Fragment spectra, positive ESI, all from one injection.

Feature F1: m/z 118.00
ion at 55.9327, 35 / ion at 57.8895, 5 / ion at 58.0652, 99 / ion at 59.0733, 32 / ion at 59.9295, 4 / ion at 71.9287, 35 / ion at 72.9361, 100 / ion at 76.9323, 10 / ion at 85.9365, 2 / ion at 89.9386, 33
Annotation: Likely inorganic or metal-containing ion. Estimated probability 0.80. Elutes at 11.2 min.

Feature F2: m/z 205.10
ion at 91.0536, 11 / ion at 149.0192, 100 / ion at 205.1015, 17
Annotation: Likely inorganic or metal-containing ion. A better scan would help confirm this. Estimated probability 0.78. Elutes at 11.2 min.

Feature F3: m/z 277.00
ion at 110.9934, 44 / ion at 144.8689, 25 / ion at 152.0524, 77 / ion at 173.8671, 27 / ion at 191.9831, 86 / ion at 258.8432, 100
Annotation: Likely inorganic or metal-containing ion. A better scan would help confirm this. Estimated probability 0.78. Elutes at 11.2 min.

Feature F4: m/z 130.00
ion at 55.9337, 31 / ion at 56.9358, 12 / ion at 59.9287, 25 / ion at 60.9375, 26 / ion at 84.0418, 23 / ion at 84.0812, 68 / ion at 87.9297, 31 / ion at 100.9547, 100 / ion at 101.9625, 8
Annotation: Likely inorganic or metal-containing ion. Estimated probability 0.80. Elutes at 11.2 min.

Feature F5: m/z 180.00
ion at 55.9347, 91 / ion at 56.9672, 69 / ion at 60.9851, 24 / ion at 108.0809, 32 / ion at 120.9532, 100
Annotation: Likely inorganic or metal-containing ion. A better scan would help confirm this. Estimated probability 0.78. Elutes at 11.2 min.

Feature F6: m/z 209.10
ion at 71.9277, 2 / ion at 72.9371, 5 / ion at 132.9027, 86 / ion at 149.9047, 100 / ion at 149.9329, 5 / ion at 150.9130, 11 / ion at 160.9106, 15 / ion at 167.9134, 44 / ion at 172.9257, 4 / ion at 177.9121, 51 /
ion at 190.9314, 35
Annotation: Likely inorganic or metal-containing ion. Estimated probability 0.80. Elutes at 11.2 min.

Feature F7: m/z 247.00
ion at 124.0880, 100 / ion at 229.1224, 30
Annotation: Likely inorganic or metal-containing ion. A better scan would help confirm this. Estimated probability 0.78. Elutes at 11.2 min.

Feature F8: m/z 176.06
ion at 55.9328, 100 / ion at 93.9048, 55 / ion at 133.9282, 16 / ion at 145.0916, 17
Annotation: Likely inorganic or metal-containing ion. A better scan would help confirm this. Estimated probability 0.78. Elutes at 11.2 min.

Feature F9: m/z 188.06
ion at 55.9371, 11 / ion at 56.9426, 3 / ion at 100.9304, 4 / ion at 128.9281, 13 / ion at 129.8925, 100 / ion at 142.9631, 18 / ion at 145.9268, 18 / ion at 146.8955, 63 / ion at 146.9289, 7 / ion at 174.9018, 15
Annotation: Likely inorganic or metal-containing ion. Estimated probability 0.80. Elutes at 11.2 min.

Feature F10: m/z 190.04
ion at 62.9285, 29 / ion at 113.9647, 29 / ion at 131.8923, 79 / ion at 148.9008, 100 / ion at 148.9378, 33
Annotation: Likely inorganic or metal-containing ion. A better scan would help confirm this. Estimated probability 0.78. Elutes at 11.2 min.

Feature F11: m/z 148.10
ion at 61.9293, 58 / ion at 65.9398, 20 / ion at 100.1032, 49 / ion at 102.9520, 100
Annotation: Likely inorganic or metal-containing ion. A better scan would help confirm this. Estimated probability 0.78. Elutes at 11.2 min.

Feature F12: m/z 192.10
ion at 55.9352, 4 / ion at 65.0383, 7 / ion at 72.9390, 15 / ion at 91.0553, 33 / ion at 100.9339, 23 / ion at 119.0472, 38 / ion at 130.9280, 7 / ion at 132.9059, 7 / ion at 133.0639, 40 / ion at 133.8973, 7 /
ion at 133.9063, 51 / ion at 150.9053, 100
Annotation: Likely inorganic or metal-containing ion. A better scan would help confirm this. Estimated probability 0.78. Elutes at 11.2 min.

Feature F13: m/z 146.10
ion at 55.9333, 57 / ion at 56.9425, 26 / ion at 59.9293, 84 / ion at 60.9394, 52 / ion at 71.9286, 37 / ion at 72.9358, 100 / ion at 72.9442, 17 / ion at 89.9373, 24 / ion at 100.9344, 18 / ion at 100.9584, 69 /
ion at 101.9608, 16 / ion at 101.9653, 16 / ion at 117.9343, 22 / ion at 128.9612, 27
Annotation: Likely inorganic or metal-containing ion. Estimated probability 0.80. Elutes at 11.2 min.

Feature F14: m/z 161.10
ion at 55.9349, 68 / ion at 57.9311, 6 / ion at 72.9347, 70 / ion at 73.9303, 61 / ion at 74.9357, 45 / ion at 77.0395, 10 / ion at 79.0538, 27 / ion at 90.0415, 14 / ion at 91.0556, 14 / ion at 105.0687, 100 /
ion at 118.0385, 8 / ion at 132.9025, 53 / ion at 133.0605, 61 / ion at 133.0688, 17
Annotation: Likely inorganic or metal-containing ion. A better scan would help confirm this. Estimated probability 0.78. Elutes at 11.2 min.

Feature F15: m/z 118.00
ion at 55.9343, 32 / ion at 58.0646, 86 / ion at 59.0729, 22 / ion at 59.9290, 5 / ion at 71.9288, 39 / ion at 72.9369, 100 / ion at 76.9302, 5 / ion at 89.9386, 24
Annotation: Likely inorganic or metal-containing ion. Estimated probability 0.80. Elutes at 11.2 min.

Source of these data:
Mass spectrometer: ABI Sciex 5600 TripleTOF
Study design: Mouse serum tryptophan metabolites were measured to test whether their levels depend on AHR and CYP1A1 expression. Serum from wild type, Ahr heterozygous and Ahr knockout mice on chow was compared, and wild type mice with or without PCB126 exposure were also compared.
Run type: standard
Sample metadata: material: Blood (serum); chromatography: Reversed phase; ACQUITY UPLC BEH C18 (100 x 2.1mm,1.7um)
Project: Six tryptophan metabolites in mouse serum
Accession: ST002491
